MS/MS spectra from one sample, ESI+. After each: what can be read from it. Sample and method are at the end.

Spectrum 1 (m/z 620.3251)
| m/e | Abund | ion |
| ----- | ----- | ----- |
| 105.000 | 3 |  |
| 109.064 | 12 | C7H9O+ |
| 122.026 | 34 | C3H8NO2S+ |
| 157.100 | 5 | C12H13+ |
| 171.116 | 6 | C13H15+ |
| 185.132 | 4 |  |
| 197.132 | 3 |  |
| 223.148 | 4 |  |
| 257.190 | 4 |  |
| 267.175 | 4 |  |
| 291.211 | 3 |  |
| 307.205 | 4 |  |
| 309.221 | 100 | C22H29O+ |
| 337.253 | 3 |  |
| 441.246 | 4 |  |
| 445.274 | 7 |  |
| 463.285 | 10 | C27H43O4S+ |
| 481.296 | 3 |  |
Call: Ion formula probably C33H50NO8S+. (p = 0.81). Retention time: 708 s.

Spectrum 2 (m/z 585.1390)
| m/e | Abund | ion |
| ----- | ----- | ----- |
| 137.023 | 3 |  |
| 177.054 | 3 |  |
| 255.064 | 3 |  |
| 283.060 | 2 |  |
| 285.075 | 10 | C16H13O5+ |
| 311.055 | 1 |  |
| 351.050 | 4 |  |
| 375.088 | 1 |  |
| 390.073 | 2 |  |
| 415.081 | 26 | C24H15O7+ |
| 416.089 | 10 |  |
| 419.077 | 2 |  |
| 431.112 | 39 | C25H19O7+ |
| 449.123 | 5 | C25H21O8+ |
| 535.102 | 5 | C31H19O9+ (loss of CH6O2) |
| 536.110 | 2 |  |
| 552.105 | 6 |  |
| 567.128 | 100 | C32H23O10+ (loss of H2O) |
Call: C32H25O11+; most likely C32H24O11 as [M+H]+. No structure assigned. (p = 0.71). Retention time: 708 s.

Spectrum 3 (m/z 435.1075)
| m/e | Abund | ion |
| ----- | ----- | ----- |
| 137.023 | 100 | C7H5O3+ |
| 261.824 | 2 |  |
| 299.093 | 2 |  |
| 337.063 | 2 |  |
| 368.775 | 2 |  |
| 405.101 | 3 |  |
| 417.097 | 11 |  |
| 435.107 | 6 | C24H19O8+ (precursor) |
Call: Ion formula probably C24H19O8+. (p = 0.64). Retention time: 682 s.

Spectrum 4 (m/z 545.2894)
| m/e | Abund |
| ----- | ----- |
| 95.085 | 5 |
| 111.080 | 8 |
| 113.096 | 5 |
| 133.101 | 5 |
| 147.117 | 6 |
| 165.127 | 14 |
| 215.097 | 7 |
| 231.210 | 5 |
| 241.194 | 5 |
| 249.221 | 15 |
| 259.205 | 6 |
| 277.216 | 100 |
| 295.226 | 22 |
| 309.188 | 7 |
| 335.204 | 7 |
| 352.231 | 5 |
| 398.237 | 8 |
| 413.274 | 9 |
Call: Small ions: 165.127 C11H17O+, 147.117 C11H15+, 133.101 C10H13+, 113.096 C7H13O+, 111.080 C7H11O+. Retention time: 709 s.

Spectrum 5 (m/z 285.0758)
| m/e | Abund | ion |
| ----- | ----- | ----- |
| 242.057 | 16 | C14H10O4+• |
| 267.064 | 1 |  |
| 270.052 | 24 | C15H10O5+• |
| 285.075 | 100 | C16H13O5+ (precursor) |
Call: [M+H]+ of C16H12O5; a weak lead is Acacetin, COc1ccc(-c2cc(=O)c3c(O)cc(O)cc3o2)cc1 or something close to it. (p = 0.54). Retention time: 692 s.
Ranked candidates for C16H12O5 [M+H]+: Acacetin, COc1ccc(-c2cc(=O)c3c(O)cc(O)cc3o2)cc1 11% | Genkwanin, COc1cc(O)c2c(=O)cc(-c3ccc(O)cc3)oc2c1 8% | something else 81%

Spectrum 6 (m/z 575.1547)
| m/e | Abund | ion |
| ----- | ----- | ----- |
| 139.038 | 22 | C7H7O3+ |
| 191.010 | 4 |  |
| 204.067 | 3 |  |
| 285.075 | 27 | C16H13O5+ |
| 437.123 | 100 | C24H21O8+ |
| 449.122 | 11 | C25H21O8+ |
Call: Ion formula probably C31H27O11+. (p = 0.82). Retention time: 690 s.

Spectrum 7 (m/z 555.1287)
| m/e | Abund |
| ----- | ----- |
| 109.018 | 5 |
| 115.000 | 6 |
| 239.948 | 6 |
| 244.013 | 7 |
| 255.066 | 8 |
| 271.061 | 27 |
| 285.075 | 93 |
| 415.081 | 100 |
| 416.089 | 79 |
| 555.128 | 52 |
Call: Ion formula probably C31H23O10+. This scan alone may not settle the call. Retention time: 698 s.

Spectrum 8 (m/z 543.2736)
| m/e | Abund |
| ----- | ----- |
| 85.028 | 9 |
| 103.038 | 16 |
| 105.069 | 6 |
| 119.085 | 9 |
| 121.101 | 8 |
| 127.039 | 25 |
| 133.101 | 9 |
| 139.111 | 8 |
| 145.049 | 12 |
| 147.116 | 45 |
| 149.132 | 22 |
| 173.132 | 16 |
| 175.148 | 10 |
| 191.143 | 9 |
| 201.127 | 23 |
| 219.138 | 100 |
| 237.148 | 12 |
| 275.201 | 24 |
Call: Small ions: 173.132 C13H17+, 149.132 C11H17+, 147.116 C11H15+, 145.049 C6H9O4+, 139.111 C9H15O+, 133.101 C10H13+, 127.039 C6H7O3+, 121.101 C9H13+, 119.085 C9H11+, 105.069 C8H9+, 103.038 C4H7O3+, 85.028 C4H5O2+. Retention time: 696 s.

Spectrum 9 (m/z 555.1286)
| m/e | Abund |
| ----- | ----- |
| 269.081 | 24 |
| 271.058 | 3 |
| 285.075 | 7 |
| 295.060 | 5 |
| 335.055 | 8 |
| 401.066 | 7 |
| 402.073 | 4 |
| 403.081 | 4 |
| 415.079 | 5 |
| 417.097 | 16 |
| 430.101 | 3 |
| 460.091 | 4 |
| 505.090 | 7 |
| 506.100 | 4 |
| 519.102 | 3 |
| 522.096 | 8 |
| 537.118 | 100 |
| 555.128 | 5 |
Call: C31H23O10+; most likely C31H22O10 as [M+H]+. No structure assigned. Retention time: 681 s.

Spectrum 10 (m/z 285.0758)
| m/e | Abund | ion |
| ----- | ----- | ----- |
| 185.133 | 1 |  |
| 241.193 | 1 |  |
| 242.057 | 14 | C14H10O4+• |
| 270.052 | 22 | C15H10O5+• |
| 270.086 | 1 |  |
| 285.075 | 100 | C16H13O5+ (precursor) |
Call: [M+H]+ of C16H12O5; a weak lead is Acacetin, COc1ccc(-c2cc(=O)c3c(O)cc(O)cc3o2)cc1 or something close to it. (p = 0.53). Retention time: 688 s.
Ranked candidates for C16H12O5 [M+H]+: Acacetin, COc1ccc(-c2cc(=O)c3c(O)cc(O)cc3o2)cc1 10% | Genkwanin, COc1cc(O)c2c(=O)cc(-c3ccc(O)cc3)oc2c1 8% | something else 82%

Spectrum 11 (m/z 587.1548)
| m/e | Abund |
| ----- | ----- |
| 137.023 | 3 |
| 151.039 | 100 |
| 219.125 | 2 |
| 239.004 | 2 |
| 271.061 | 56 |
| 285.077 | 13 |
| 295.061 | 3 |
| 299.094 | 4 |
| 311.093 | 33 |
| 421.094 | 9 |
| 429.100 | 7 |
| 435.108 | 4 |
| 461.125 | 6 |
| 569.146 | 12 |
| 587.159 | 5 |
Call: Ion formula probably C32H27O11+. This scan alone may not settle the call. Retention time: 689 s.

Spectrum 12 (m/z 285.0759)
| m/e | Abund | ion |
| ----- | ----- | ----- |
| 105.070 | 1 |  |
| 119.085 | 1 |  |
| 155.086 | 1 |  |
| 159.117 | 1 |  |
| 169.101 | 1 |  |
| 171.116 | 1 |  |
| 185.132 | 1 |  |
| 197.133 | 1 |  |
| 211.148 | 1 |  |
| 239.181 | 1 |  |
| 241.194 | 1 |  |
| 242.057 | 14 | C14H10O4+• |
| 267.210 | 1 |  |
| 270.052 | 21 | C15H10O5+• |
| 285.076 | 100 | C16H13O5+ (precursor) |
Call: [M+H]+ of C16H12O5; a weak lead is Acacetin, COc1ccc(-c2cc(=O)c3c(O)cc(O)cc3o2)cc1 or something close to it. (p = 0.52). Retention time: 685 s.
Ranked candidates for C16H12O5 [M+H]+: Acacetin, COc1ccc(-c2cc(=O)c3c(O)cc(O)cc3o2)cc1 10% | Genkwanin, COc1cc(O)c2c(=O)cc(-c3ccc(O)cc3)oc2c1 8% | something else 82%

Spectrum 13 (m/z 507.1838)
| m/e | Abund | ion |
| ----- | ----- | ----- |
| 119.085 | 1 |  |
| 175.148 | 23 | C13H19+ |
| 203.052 | 2 |  |
| 245.063 | 10 | C8H14NaO7+ |
| 271.042 | 1 |  |
| 287.037 | 1 |  |
| 289.053 | 100 | C9H14NaO9+ |
| 289.082 | 1 |  |
| 463.193 | 2 |  |
| 507.182 | 2 | C23H32NaO11+ (precursor) |
Call: Ion formula probably C23H32NaO11+. (p = 0.75). Retention time: 703 s.

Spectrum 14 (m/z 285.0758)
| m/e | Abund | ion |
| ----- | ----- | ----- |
| 242.057 | 15 | C14H10O4+• |
| 257.079 | 1 |  |
| 270.052 | 23 | C15H10O5+• |
| 270.086 | 1 |  |
| 285.075 | 100 | C16H13O5+ (precursor) |
Call: [M+H]+ of C16H12O5; a weak lead is Acacetin, COc1ccc(-c2cc(=O)c3c(O)cc(O)cc3o2)cc1 or something close to it. (p = 0.53). Retention time: 681 s.
Ranked candidates for C16H12O5 [M+H]+: Acacetin, COc1ccc(-c2cc(=O)c3c(O)cc(O)cc3o2)cc1 10% | Genkwanin, COc1cc(O)c2c(=O)cc(-c3ccc(O)cc3)oc2c1 8% | something else 82%

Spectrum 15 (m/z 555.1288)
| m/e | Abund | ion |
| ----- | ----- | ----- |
| 120.081 | 1 |  |
| 271.060 | 44 | C15H11O5+ |
| 285.075 | 98 | C16H13O5+ |
| 387.088 | 2 |  |
| 403.081 | 4 |  |
| 404.089 | 3 |  |
| 415.081 | 100 | C24H15O7+ |
| 416.089 | 85 | C24H16O7+• |
| 429.099 | 2 |  |
| 430.104 | 1 |  |
| 555.128 | 48 | C31H23O10+ (precursor) |
Call: C31H23O10+; most likely C31H22O10 as [M+H]+. No structure assigned. This scan alone may not settle the call. (p = 0.74). Retention time: 694 s.

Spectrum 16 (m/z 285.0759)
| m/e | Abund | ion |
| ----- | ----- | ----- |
| 148.053 | 1 |  |
| 242.029 | 1 |  |
| 242.057 | 15 | C14H10O4+• |
| 246.047 | 1 |  |
| 270.052 | 21 | C15H10O5+• |
| 285.075 | 100 | C16H13O5+ (precursor) |
Call: C16H13O5+; most likely C16H12O5 as [M+H]+. No structure assigned. (p = 0.85). Retention time: 706 s.
Ranked candidates: Obtusifolin, COc1c(O)c(C)cc2c1C(=O)c1c(O)cccc1C2=O as [M+H]+ 30% | 2-(3-hydroxy-4-methoxyphenyl)chromenylium-5,7-diol, COc1ccc(-c2ccc3c(O)cc(O)cc3[o+]2)cc1O as [M]+ 7% | Genkwanin, COc1cc(O)c2c(=O)cc(-c3ccc(O)cc3)oc2c1 as [M+H]+ 6% | something else 57%

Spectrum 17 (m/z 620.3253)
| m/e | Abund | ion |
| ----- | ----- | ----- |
| 105.000 | 3 |  |
| 109.064 | 16 | C7H9O+ |
| 122.026 | 36 | C3H8NO2S+ |
| 157.101 | 5 | C12H13+ |
| 171.116 | 4 | C13H15+ |
| 185.132 | 4 |  |
| 223.147 | 4 | C17H19+ |
| 243.174 | 3 |  |
| 257.189 | 3 |  |
| 267.174 | 3 |  |
| 271.206 | 3 |  |
| 291.211 | 3 |  |
| 307.206 | 5 |  |
| 309.221 | 100 | C22H29O+ |
| 441.246 | 5 | C23H37O8+ |
| 445.274 | 5 |  |
| 463.284 | 11 | C30H39O4+ |
| 481.297 | 4 | C27H45O5S+ |
Call: Ion formula probably C33H50NO8S+. (p = 0.81). Retention time: 687 s.

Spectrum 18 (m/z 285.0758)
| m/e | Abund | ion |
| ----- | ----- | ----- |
| 201.159 | 1 |  |
| 242.057 | 15 | C14H10O4+• |
| 267.065 | 1 | C16H11O4+ (loss of H2O) |
| 270.052 | 24 | C15H10O5+• |
| 285.076 | 100 | C16H13O5+ (precursor) |
Call: [M+H]+ of C16H12O5; a weak lead is Acacetin, COc1ccc(-c2cc(=O)c3c(O)cc(O)cc3o2)cc1 or something close to it. (p = 0.54). Retention time: 721 s.
Ranked candidates for C16H12O5 [M+H]+: Acacetin, COc1ccc(-c2cc(=O)c3c(O)cc(O)cc3o2)cc1 11% | Genkwanin, COc1cc(O)c2c(=O)cc(-c3ccc(O)cc3)oc2c1 8% | something else 81%

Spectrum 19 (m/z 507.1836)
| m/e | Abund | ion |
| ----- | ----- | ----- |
| 81.069 | 2 |  |
| 83.930 | 2 |  |
| 93.070 | 2 |  |
| 94.975 | 2 |  |
| 95.085 | 2 |  |
| 98.983 | 2 |  |
| 109.100 | 2 |  |
| 119.085 | 2 |  |
| 173.019 | 2 |  |
| 175.148 | 24 | C13H19+ |
| 219.136 | 4 |  |
| 245.063 | 14 | C8H14NaO7+ |
| 259.130 | 2 |  |
| 271.041 | 2 |  |
| 289.053 | 100 | C9H14NaO9+ |
| 335.257 | 9 |  |
| 463.195 | 3 |  |
| 507.184 | 3 | C23H32NaO11+ (precursor) |
Call: Ion formula probably C23H32NaO11+. (p = 0.75). Retention time: 696 s.

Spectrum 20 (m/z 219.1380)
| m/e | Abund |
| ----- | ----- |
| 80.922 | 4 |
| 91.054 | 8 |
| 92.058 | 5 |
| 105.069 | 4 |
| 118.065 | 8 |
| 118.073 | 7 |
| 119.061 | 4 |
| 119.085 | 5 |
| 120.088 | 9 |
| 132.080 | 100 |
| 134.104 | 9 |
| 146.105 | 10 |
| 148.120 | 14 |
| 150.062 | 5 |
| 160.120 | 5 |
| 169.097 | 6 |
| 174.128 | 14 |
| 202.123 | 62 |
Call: Composition C14H19O2+; not identified further. This scan alone may not settle the call. Some main peaks are unassigned, so the spectrum may be mixed. Retention time: 700 s.

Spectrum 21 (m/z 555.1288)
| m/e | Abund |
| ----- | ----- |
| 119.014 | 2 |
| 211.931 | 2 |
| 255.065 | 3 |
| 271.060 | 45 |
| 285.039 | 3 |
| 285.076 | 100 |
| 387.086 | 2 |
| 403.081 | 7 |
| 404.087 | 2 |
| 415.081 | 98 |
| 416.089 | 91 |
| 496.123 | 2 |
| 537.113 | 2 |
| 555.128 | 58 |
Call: Ion formula probably C31H23O10+. This scan alone may not settle the call. Retention time: 716 s.

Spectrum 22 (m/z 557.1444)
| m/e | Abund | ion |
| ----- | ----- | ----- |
| 85.064 | 2 |  |
| 101.028 | 1 |  |
| 111.044 | 1 |  |
| 121.028 | 90 | C7H5O2+ |
| 121.049 | 1 |  |
| 269.081 | 7 | C16H13O4+ |
| 271.060 | 100 | C15H11O5+ |
| 285.076 | 2 |  |
| 296.067 | 1 |  |
| 297.076 | 3 |  |
| 311.059 | 2 |  |
| 311.091 | 88 | C18H15O5+ |
| 414.107 | 2 |  |
| 431.114 | 7 |  |
| 437.124 | 5 |  |
| 539.132 | 5 | C31H23O9+ (loss of H2O) |
Call: C31H25O10+; most likely C31H24O10 as [M+H]+. No structure assigned. (p = 0.76). Retention time: 685 s.

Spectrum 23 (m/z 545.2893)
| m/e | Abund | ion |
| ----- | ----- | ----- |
| 107.085 | 8 | C8H11+ |
| 121.101 | 9 | C9H13+ |
| 135.117 | 7 | C10H15+ |
| 137.096 | 13 | C9H13O+ |
| 139.111 | 7 | C9H15O+ |
| 147.117 | 7 | C11H15+ |
| 149.132 | 7 | C11H17+ |
| 161.132 | 9 | C12H17+ |
| 181.122 | 12 | C11H17O2+ |
| 231.211 | 13 | C17H27+ |
| 241.195 | 13 | C18H25+ |
| 249.221 | 29 | C17H29O+ |
| 259.205 | 15 | C18H27O+ |
| 277.216 | 100 | C18H29O2+ |
| 287.119 | 10 | C13H21NO4S+• |
| 295.227 | 51 | C18H31O3+ |
| 309.188 | 7 | C18H29O2S+ |
| 398.235 | 13 | C21H36NO4S+ |
Call: Ion formula probably C26H45N2O8S+. (p = 0.56). Retention time: 718 s.

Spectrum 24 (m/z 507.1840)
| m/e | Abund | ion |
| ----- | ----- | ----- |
| 175.148 | 24 | C13H19+ |
| 184.891 | 2 |  |
| 245.063 | 12 | C8H14NaO7+ |
| 289.023 | 2 |  |
| 289.053 | 100 | C9H14NaO9+ |
| 302.007 | 2 |  |
| 335.257 | 4 |  |
| 451.437 | 2 |  |
| 463.195 | 3 |  |
| 507.185 | 5 | C23H32NaO11+ (precursor) |
Call: Ion formula probably C23H32NaO11+. (p = 0.75). Retention time: 707 s.

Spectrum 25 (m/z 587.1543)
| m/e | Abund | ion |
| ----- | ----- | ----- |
| 114.111 | 4 |  |
| 137.023 | 42 | C7H5O3+ |
| 285.040 | 6 |  |
| 285.075 | 100 | C16H13O5+ |
| 311.093 | 8 |  |
| 325.107 | 57 | C19H17O5+ |
| 328.725 | 4 |  |
| 395.046 | 5 |  |
| 435.107 | 40 | C24H19O8+ |
| 449.056 | 6 |  |
| 449.123 | 34 | C25H21O8+ |
| 461.123 | 14 | C26H21O8+ |
| 569.112 | 12 |  |
| 587.156 | 19 | C32H27O11+ (precursor) |
Call: C32H27O11+; most likely C32H26O11 as [M+H]+. No structure assigned. (p = 0.74). Retention time: 701 s.

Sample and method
Sample origin: Sorghum bicolor
Acquired on: Orbitrap Fusion
Strain: accession PI29
Material: root
Method: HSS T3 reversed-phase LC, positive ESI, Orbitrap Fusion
Study: Sorghum Root Metabolomics
Keywords: Sorghum, root, plant
Accession: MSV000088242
